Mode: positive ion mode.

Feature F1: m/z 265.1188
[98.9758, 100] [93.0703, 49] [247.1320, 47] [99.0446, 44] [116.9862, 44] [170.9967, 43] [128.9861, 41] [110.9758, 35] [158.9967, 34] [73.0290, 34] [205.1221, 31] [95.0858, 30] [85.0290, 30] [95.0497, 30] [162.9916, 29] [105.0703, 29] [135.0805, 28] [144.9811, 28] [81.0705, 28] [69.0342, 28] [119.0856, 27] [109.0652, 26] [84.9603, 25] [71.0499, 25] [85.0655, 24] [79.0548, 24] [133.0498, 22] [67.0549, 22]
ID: Ion formula C13H17N2O4+; adduct and structure open. This scan alone may not settle the call. Estimated probability 0.91. RT 31 s.
Annotated peaks: 135.0805 C9H11O+; 133.0498 C5H9O4+; 119.0856 C9H11+; 109.0652 C7H9O+; 105.0703 C8H9+; 99.0446 C5H7O2+; 95.0858 C7H11+; 95.0497 C6H7O+; 93.0703 C7H9+; 85.0655 C5H9O+; 85.0290 C4H5O2+; 81.0705 C6H9+; 79.0548 C6H7+; 73.0290 C3H5O2+; 71.0499 C4H7O+; 69.0342 C4H5O+; 67.0549 C5H7+

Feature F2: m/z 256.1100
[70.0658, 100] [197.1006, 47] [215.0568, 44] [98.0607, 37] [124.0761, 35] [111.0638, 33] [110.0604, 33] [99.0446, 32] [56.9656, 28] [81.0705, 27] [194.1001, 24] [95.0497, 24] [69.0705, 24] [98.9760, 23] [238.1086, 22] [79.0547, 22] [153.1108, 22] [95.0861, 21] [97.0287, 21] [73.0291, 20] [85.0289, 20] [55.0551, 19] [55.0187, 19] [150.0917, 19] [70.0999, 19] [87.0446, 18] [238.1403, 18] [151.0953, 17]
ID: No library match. No confident formula. Small ions: 99.0446 C5H7O2+, 98.0607 C5H8NO+, 95.0861 C7H11+, 95.0497 C6H7O+, 87.0446 C4H7O2+, 85.0289 C4H5O2+, 81.0705 C6H9+, 79.0547 C6H7+, 73.0291 C3H5O2+, 70.0658 C4H8N+, 69.0705 C5H9+, 55.0551 C4H7+, 55.0187 C3H3O+. Often a marker: 70.0658 (proline immonium); isomers are possible. RT 31 s.

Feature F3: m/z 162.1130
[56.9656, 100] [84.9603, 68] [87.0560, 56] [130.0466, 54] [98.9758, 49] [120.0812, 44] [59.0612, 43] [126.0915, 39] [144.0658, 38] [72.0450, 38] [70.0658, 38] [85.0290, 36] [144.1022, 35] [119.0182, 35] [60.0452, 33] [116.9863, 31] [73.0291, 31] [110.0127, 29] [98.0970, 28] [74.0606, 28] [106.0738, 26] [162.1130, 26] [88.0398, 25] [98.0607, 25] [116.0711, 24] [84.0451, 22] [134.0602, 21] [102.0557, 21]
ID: Ion formula probably C7H16NO3+. RT 31 s.

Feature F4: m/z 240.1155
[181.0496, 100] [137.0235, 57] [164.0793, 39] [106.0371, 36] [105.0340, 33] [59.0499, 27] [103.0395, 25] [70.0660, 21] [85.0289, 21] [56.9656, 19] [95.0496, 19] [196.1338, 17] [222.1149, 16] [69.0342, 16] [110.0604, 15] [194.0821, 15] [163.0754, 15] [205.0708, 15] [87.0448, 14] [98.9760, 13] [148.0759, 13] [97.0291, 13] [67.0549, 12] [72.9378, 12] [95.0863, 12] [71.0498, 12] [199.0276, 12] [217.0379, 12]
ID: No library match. No confident formula. Small ions: 95.0863 C7H11+, 71.0498 C4H7O+, 70.0660 C4H8N+, 69.0342 C4H5O+, 67.0549 C5H7+, 59.0499 C3H7O+. Often a marker: 70.0660 (proline immonium); isomers are possible. RT 32 s.

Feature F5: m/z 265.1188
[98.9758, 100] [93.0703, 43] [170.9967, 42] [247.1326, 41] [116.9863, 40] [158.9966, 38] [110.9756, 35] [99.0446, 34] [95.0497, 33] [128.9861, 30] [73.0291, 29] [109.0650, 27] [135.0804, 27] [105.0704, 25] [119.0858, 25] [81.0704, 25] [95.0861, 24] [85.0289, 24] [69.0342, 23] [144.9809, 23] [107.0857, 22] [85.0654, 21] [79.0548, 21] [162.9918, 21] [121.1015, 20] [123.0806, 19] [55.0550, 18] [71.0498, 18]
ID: Ion formula C13H17N2O4+; adduct and structure open. This scan alone may not settle the call. Estimated probability 0.91. RT 32 s.
Annotated peaks: 135.0804 C9H11O+; 119.0858 C9H11+; 109.0650 C7H9O+; 107.0857 C8H11+; 105.0704 C8H9+; 99.0446 C5H7O2+; 95.0861 C7H11+; 95.0497 C6H7O+; 93.0703 C7H9+; 85.0654 C5H9O+; 85.0289 C4H5O2+; 81.0704 C6H9+; 79.0548 C6H7+; 73.0291 C3H5O2+; 71.0498 C4H7O+; 69.0342 C4H5O+; 55.0550 C4H7+

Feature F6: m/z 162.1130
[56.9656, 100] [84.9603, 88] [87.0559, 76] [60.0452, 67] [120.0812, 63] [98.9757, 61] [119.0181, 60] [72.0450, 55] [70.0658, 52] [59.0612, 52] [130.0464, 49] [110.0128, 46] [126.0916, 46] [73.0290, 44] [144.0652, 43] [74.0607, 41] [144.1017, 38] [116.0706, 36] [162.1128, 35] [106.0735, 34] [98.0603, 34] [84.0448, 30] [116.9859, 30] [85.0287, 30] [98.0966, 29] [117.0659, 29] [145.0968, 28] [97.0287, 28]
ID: Ion formula probably C7H16NO3+. RT 32 s.

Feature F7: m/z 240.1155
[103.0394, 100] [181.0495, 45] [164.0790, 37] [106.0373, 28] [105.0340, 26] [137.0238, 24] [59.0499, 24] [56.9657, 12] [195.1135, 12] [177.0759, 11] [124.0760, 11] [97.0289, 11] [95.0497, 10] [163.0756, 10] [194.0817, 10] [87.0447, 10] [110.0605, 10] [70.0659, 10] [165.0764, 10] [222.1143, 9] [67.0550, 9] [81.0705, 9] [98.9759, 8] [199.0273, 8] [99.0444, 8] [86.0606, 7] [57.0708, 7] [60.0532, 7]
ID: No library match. No confident formula. Small ions: 86.0606 C4H8NO+, 81.0705 C6H9+, 70.0659 C4H8N+, 67.0550 C5H7+, 59.0499 C3H7O+, 57.0708 C4H9+. RT 32 s.

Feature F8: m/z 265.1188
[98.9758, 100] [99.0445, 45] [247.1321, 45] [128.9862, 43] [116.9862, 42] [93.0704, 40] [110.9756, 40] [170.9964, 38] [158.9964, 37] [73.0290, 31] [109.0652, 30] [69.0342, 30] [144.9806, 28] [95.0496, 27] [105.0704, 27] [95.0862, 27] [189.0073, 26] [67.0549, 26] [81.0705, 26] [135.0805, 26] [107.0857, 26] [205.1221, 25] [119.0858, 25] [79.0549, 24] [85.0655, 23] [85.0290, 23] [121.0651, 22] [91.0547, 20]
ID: Ion formula C13H17N2O4+; adduct and structure open. This scan alone may not settle the call. Estimated probability 0.91. RT 32 s.
Annotated peaks: 135.0805 C9H11O+; 121.0651 C8H9O+; 119.0858 C9H11+; 109.0652 C7H9O+; 107.0857 C8H11+; 105.0704 C8H9+; 99.0445 C5H7O2+; 95.0862 C7H11+; 95.0496 C6H7O+; 93.0704 C7H9+; 91.0547 C7H7+; 85.0655 C5H9O+; 85.0290 C4H5O2+; 81.0705 C6H9+; 79.0549 C6H7+; 73.0290 C3H5O2+; 69.0342 C4H5O+; 67.0549 C5H7+

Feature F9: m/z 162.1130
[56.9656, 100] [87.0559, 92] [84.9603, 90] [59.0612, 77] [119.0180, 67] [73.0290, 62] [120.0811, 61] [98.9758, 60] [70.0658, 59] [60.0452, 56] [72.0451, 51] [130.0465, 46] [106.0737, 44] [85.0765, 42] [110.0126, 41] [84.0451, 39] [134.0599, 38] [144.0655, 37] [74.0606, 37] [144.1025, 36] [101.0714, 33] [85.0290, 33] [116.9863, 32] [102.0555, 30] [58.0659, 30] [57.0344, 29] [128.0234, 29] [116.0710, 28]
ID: Ion formula probably C7H16NO3+. RT 33 s.

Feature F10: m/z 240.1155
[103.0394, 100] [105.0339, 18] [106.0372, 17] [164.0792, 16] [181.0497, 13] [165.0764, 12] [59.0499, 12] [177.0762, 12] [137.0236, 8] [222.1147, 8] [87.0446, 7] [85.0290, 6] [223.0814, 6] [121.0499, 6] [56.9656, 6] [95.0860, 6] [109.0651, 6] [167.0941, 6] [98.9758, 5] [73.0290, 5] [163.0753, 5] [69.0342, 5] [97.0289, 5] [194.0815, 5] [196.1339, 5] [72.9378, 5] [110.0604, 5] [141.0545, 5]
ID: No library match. No confident formula. Small ions: 95.0860 C7H11+, 59.0499 C3H7O+. RT 33 s.

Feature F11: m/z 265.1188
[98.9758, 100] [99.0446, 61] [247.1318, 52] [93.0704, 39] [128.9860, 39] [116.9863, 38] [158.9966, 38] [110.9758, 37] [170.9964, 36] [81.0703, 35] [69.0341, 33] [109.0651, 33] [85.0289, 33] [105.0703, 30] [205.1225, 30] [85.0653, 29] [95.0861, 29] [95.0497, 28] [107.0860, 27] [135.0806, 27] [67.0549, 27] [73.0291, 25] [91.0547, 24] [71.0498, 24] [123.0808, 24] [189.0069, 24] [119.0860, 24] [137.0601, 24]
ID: Ion formula C13H17N2O4+; adduct and structure open. This scan alone may not settle the call. Estimated probability 0.91. RT 33 s.
Annotated peaks: 137.0601 C8H9O2+; 135.0806 C9H11O+; 119.0860 C9H11+; 109.0651 C7H9O+; 107.0860 C8H11+; 105.0703 C8H9+; 99.0446 C5H7O2+; 95.0861 C7H11+; 95.0497 C6H7O+; 93.0704 C7H9+; 91.0547 C7H7+; 85.0653 C5H9O+; 85.0289 C4H5O2+; 81.0703 C6H9+; 73.0291 C3H5O2+; 71.0498 C4H7O+; 69.0341 C4H5O+; 67.0549 C5H7+

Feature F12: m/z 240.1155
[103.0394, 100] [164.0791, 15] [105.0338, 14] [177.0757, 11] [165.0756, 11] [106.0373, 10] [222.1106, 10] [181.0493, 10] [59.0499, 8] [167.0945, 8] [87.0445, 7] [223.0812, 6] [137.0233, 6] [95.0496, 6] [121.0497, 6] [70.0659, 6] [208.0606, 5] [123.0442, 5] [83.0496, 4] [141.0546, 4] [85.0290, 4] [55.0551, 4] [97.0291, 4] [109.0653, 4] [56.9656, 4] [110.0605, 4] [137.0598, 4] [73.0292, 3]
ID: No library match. No confident formula. Small ions: 70.0659 C4H8N+, 59.0499 C3H7O+. RT 33 s.

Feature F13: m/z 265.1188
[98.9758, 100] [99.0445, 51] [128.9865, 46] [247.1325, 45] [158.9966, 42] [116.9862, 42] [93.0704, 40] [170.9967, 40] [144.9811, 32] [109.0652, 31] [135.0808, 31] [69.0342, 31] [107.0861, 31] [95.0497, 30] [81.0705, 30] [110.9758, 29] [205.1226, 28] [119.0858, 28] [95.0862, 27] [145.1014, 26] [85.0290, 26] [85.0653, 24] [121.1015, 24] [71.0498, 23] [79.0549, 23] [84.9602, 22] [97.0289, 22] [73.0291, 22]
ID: Ion formula C13H17N2O4+; adduct and structure open. This scan alone may not settle the call. Estimated probability 0.91. RT 34 s.
Annotated peaks: 145.1014 C11H13+; 135.0808 C9H11O+; 119.0858 C9H11+; 109.0652 C7H9O+; 107.0861 C8H11+; 99.0445 C5H7O2+; 97.0289 C5H5O2+; 95.0862 C7H11+; 95.0497 C6H7O+; 93.0704 C7H9+; 85.0653 C5H9O+; 85.0290 C4H5O2+; 81.0705 C6H9+; 79.0549 C6H7+; 73.0291 C3H5O2+; 71.0498 C4H7O+; 69.0342 C4H5O+

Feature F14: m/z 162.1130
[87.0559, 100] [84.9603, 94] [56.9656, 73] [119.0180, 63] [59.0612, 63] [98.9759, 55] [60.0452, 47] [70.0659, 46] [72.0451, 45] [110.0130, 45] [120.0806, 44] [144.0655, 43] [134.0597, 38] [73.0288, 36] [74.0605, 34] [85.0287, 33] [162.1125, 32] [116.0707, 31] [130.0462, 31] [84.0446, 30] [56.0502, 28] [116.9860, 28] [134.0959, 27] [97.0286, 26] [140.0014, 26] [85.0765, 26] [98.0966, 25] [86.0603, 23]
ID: Ion formula probably C7H16NO3+. RT 34 s.

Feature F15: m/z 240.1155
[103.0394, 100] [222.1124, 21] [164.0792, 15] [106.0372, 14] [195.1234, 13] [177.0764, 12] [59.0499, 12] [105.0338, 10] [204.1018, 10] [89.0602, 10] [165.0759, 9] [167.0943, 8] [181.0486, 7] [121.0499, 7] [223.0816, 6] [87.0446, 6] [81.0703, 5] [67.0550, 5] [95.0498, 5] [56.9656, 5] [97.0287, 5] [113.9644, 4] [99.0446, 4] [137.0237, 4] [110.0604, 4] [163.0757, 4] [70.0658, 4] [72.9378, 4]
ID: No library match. No confident formula. Small ions: 81.0703 C6H9+, 59.0499 C3H7O+. RT 34 s.

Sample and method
Source given for the study: chemicals
Instrument: Q Exactive Plus
Study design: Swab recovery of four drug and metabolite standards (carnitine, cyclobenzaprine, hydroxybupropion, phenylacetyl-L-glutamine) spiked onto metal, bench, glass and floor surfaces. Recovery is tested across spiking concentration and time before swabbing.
Sample: setting: Floor surface; time: 10080 min; material: phenylacetyl L-glutamine; dose: 50 uM
Project: Swabbing Project Massive Documents data
Keywords: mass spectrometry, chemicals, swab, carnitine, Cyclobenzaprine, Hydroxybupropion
